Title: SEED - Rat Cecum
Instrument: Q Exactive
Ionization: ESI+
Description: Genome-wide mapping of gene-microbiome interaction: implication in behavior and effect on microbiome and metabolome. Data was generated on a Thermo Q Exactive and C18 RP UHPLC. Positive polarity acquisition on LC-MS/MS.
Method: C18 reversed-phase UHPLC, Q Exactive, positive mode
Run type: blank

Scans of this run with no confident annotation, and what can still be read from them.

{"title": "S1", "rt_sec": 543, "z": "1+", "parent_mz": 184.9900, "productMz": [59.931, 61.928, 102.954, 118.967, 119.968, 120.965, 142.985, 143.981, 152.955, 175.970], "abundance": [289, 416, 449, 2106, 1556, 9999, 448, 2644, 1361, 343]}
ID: Likely inorganic or metal-containing ion. Estimated probability 0.80.

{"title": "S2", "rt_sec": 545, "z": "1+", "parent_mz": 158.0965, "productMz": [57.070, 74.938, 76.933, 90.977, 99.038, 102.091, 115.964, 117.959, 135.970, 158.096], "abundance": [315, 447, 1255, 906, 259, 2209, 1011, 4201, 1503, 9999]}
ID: Likely inorganic or metal-containing ion. Estimated probability 0.80.

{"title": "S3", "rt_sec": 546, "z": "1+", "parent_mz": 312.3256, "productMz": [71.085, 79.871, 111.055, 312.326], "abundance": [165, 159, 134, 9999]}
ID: Ion formula C20H42NO+; adduct and structure open.
